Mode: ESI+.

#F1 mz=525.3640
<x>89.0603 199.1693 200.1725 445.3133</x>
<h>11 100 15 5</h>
<ion>"C4H9O2+" "C12H23O2+" "" ""</ion>
Interpretation: Ion C26H53O10+, likely [M+H]+ of C26H52O10; structure open. It comes off at 915 s.
Ranked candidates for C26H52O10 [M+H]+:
CCCCCCCCCC(=O)OCCOCCOCCOCCOCCOCCOCCOCCO (48%)
not listed (52%)

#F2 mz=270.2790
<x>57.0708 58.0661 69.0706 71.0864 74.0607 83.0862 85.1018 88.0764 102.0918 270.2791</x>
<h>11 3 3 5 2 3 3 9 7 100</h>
<ion>"C4H9+" "C3H8N+" "C5H9+" "C5H11+" "C3H8NO+" "C6H11+" "C6H13+" "C4H10NO+" "C5H12NO+" "C17H36NO+ (precursor)"</ion>
Interpretation: [M+H]+ of C17H35NO; a weak lead is Heptadecanamide, CCCCCCCCCCCCCCCCC(N)=O or something close to it. Likely class: Fatty Acyls. It comes off at 917 s.
Ranked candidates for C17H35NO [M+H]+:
Heptadecanamide, CCCCCCCCCCCCCCCCC(N)=O (56%)
not listed (44%)

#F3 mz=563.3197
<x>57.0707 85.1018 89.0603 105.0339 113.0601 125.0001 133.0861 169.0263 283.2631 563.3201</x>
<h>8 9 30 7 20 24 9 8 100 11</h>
<ion>"C4H9+" "C6H13+" "C4H9O2+" "C7H5O+" "C6H9O2+" "C4H6KO2+" "" "C6H10KO3+" "C18H35O2+" "C26H52KO10+ (precursor)"</ion>
Interpretation: Best ion formula, uncertain: C26H52KO10+. Another ion of the same compound would help confirm this. It comes off at 917 s.

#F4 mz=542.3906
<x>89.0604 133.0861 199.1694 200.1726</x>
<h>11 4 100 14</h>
<ion>"C4H9O2+ from *CCOCCO" "" "C12H23O2+ from *CCOC(=O)CCCCCCCCC" ""</ion>
Interpretation: Likely CCCCCCCCCC(=O)OCCOCCOCCOCCOCCOCCOCCOCCO (C26H52O10, [M+NH4]+). It comes off at 918 s.
Ranked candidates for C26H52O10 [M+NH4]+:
CCCCCCCCCC(=O)OCCOCCOCCOCCOCCOCCOCCOCCO (70%)
not listed (30%)

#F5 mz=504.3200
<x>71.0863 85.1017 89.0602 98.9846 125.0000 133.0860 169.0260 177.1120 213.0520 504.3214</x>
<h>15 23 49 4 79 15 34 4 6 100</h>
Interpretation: By mass alone: 89.0602 C4H9O2+, 85.1017 C6H13+, 71.0863 C5H11+. It comes off at 919 s.

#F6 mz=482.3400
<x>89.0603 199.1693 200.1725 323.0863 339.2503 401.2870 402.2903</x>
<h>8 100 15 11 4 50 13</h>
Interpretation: By mass alone: 89.0603 C4H9O2+. Ranked ion formulas (unconfirmed): C27H49NO4P+ 0.21. It comes off at 921 s.

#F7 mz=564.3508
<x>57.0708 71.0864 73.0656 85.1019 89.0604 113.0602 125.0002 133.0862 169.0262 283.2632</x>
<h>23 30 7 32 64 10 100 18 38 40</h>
<ion>"C4H9+" "C5H11+" "C4H9O+" "C6H13+" "C4H9O2+" "C6H9O2+" "C2H6O4P+" "" "C4H10O5P+" "C18H35O2+"</ion>
Interpretation: Ion C24H55NO11P+, likely [M+NH4]+ of C24H51O11P; structure open. It comes off at 923 s.
Ranked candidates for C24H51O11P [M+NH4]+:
CCCCCCCCCCOCCOCCOCCOCCOCCOCCOCCOP(=O)(O)O (in silico) (17%)
not listed (83%)

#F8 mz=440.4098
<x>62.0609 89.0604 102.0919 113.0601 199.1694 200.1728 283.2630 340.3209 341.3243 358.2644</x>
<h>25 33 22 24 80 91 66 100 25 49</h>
<ion>"C2H8NO+" "" "C5H12NO+" "C6H9O2+" "C12H23O2+" "" "C18H35O2+" "C21H42NO2+" "" ""</ion>
Interpretation: Best ion formula, uncertain: C27H54NO3+. It comes off at 923 s.

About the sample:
Sample origin: Theonella swinhoei
Mass spectrometer: Q Exactive
Strain: yellow chemotype
Study: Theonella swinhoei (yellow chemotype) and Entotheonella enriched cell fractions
